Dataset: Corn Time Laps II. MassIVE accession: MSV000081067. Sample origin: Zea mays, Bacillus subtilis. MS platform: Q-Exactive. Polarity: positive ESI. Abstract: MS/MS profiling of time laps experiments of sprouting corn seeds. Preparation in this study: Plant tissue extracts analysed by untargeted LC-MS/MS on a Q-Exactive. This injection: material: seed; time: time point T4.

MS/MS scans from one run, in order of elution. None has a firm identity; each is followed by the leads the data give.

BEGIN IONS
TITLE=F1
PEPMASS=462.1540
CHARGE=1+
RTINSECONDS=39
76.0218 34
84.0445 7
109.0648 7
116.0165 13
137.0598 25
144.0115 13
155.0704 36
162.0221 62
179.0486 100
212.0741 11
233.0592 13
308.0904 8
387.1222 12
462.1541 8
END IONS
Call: Likely formula C18H27N3O9S ([M+H]+, ion C18H28N3O9S+). Likely class: Carboxylic acids and derivatives.
Peak assignments: 462.1541 C18H28N3O9S+ precursor; 387.1222 C16H23N2O7S+; 308.0904 C10H18N3O6S+; 212.0741 C10H14NO2S+; 162.0221 C5H8NO3S+; 155.0704 C8H11O3+; 144.0115 C5H6NO2S+; 137.0598 C8H9O2+; 116.0165 C4H6NOS+; 109.0648 C7H9O+; 84.0445 C4H6NO+; 76.0218 C2H6NS+

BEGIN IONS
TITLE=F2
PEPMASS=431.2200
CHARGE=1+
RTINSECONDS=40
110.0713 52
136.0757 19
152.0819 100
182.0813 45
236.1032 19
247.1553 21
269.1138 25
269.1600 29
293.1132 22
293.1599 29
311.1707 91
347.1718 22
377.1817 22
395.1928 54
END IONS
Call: Not annotated.

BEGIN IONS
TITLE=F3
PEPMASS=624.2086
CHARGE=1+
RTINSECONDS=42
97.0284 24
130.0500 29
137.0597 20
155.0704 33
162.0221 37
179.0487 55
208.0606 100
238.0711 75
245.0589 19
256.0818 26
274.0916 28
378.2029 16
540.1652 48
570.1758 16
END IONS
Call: Ranked ion formulas (unconfirmed): C33H38NO7S2+ (score 0.48, explains 100%). Losses from the precursor: 3 H2O to 570.1758. By mass alone: 155.0704 C8H11O3+, 130.0500 C5H8NO3+.

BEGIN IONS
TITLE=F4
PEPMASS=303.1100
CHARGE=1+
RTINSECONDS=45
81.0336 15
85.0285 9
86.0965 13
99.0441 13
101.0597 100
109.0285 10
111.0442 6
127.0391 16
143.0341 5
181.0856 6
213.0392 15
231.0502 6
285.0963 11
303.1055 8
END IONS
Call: Ranked ion formulas (unconfirmed): C14H15N4O4+ (score 0.47, explains 82%). By mass alone: 127.0391 C6H7O3+, 111.0442 C6H7O2+, 109.0285 C6H5O2+, 86.0965 C5H12N+, 85.0285 C4H5O2+, 81.0336 C5H5O+.

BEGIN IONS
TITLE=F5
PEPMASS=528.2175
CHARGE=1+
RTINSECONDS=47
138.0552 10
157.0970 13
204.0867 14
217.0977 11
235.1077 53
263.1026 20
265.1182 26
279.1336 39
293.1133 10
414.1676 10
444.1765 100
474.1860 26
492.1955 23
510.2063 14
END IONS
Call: Ranked ion formulas (unconfirmed): C23H34N3O11+ (score 0.31, explains 100%). Losses from the precursor: H2O to 510.2063, 2 H2O to 492.1955, 3 H2O to 474.1860. By mass alone: 138.0552 C7H8NO2+.

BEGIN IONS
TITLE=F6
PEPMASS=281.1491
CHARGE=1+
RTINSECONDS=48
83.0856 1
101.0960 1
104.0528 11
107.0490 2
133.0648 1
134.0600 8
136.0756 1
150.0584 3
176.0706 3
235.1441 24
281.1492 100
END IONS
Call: Likely formula C14H20N2O4 ([M+H]+, ion C14H21N2O4+). Likely class: Carboxylic acids and derivatives. This scan alone may not settle the call.
Candidates for C14H20N2O4 [M+H]+, with the chance of each: CCCNCC(=O)NC(Cc1ccc(O)cc1)C(=O)O (0.10); CC(C)NCC(=O)NC(Cc1ccc(O)cc1)C(=O)O (0.07); 2-(5-aminopentanoylamino)-3-(4-hydroxyphenyl)propanoic acid, NCCCCC(=O)NC(Cc1ccc(O)cc1)C(=O)O (0.06); other (0.77)
Peak assignments: 281.1492 C14H21N2O4+ precursor; 235.1441 C13H19N2O2+; 176.0706 C10H10NO2+; 136.0756 C8H10NO+; 134.0600 C8H8NO+; 133.0648 C9H9O+; 107.0490 C7H7O+; 101.0960 C6H13O+; 83.0856 C6H11+

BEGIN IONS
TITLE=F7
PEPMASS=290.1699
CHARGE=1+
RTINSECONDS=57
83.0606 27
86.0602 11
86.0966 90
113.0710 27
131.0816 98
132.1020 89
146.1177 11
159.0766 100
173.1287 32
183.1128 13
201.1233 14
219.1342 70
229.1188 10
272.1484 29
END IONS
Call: Likely formula C12H23N3O5 ([M+H]+, ion C12H24N3O5+). This scan alone may not settle the call.
Peak assignments: 229.1188 C10H17N2O4+; 219.1342 C9H19N2O4+; 201.1233 C9H17N2O3+; 183.1128 C9H15N2O2+; 173.1287 C8H17N2O2+; 159.0766 C6H11N2O3+; 146.1177 C7H16NO2+; 132.1020 C6H14NO2+; 131.0816 C5H11N2O2+; 113.0710 C5H9N2O+; 86.0966 C5H12N+; 86.0602 C4H8NO+; 83.0606 C4H7N2+

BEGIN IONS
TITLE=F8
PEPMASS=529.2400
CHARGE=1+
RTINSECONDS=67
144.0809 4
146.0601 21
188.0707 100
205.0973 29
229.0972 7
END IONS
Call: Ranked ion formulas (unconfirmed): C24H37N2O11+ (score 0.34, explains 97%).

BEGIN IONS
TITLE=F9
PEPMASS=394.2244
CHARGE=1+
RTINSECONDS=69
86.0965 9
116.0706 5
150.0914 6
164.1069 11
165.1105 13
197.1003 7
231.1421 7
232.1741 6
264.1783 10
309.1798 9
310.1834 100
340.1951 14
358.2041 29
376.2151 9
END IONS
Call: Ranked ion formulas (unconfirmed): C18H36NO6S+ (score 0.14, explains 86%). Losses from the precursor: 2 H2O to 358.2041. By mass alone: 116.0706 C5H10NO2+, 86.0965 C5H12N+.

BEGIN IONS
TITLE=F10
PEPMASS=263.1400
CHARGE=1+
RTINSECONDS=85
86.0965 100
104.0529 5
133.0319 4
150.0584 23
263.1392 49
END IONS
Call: Best ion formula, uncertain: C14H19N2O3+. May be an in-source fragment.
Peak assignments: 263.1392 C14H19N2O3+ precursor; 86.0965 C5H12N+

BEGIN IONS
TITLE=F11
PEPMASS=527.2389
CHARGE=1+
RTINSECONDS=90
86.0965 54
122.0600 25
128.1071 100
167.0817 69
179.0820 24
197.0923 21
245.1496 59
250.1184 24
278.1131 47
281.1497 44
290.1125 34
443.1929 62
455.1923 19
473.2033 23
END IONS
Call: By mass alone: 167.0817 C8H11N2O2+, 128.1071 C7H14NO+, 86.0965 C5H12N+. Commonly read as 86.0965 (leucine or isoleucine immonium), though other structures fit.

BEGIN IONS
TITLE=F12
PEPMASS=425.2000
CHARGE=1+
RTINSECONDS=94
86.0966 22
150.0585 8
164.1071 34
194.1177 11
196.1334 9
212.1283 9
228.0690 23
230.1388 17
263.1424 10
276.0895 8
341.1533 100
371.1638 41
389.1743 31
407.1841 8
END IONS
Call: Best ion formula, uncertain: C17H30N4NaO7+. This ion alone may not settle the call.

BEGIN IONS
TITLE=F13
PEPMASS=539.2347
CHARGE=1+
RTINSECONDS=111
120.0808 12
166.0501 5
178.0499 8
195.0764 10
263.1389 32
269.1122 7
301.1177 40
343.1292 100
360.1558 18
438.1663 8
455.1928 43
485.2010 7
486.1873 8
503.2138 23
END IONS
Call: Best ion formula, uncertain: C24H35N4O10+.
Candidates for C24H34N4O10 [M+H]+, with the chance of each: NC(=O)CC(NCC(=O)C(O)C(O)C(O)CO)C(=O)N1CCCC1C(=O)NC(Cc1ccccc1)C(=O)O (in silico) (0.11); other (0.89)
Peak assignments: 503.2138 C24H31N4O8+; 486.1873 C24H28N3O8+; 438.1663 C23H24N3O6+; 360.1558 C18H22N3O5+; 343.1292 C18H19N2O5+; 301.1177 C16H17N2O4+; 269.1122 C12H17N2O5+; 263.1389 C14H19N2O3+; 195.0764 C9H11N2O3+; 178.0499 C9H8NO3+; 166.0501 C8H8NO3+; 120.0808 C8H10N+

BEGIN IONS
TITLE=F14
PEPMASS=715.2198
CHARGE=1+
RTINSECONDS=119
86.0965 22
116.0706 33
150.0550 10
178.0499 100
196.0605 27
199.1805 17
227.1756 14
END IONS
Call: Best ion formula, uncertain: C30H39N2O18+. This scan alone may not settle the call.
Candidates for C15H19NO9 [2M+H]+, with the chance of each: HMBOA + O-Hex, COc1ccc2c(c1)OC(OC1OC(CO)C(O)C(O)C1O)C(=O)N2 (0.30); other (0.70)
Peak assignments: 227.1756 C12H23N2O2+; 199.1805 C11H23N2O+; 196.0605 C9H10NO4+; 178.0499 C9H8NO3+; 150.0550 C8H8NO2+; 116.0706 C5H10NO2+; 86.0965 C5H12N+

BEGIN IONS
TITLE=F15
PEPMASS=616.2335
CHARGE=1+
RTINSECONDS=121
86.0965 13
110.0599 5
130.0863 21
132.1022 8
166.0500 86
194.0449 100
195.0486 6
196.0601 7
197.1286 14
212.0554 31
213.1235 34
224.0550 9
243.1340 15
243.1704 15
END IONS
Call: By mass alone: 132.1022 C6H14NO2+, 130.0863 C6H12NO2+, 86.0965 C5H12N+.
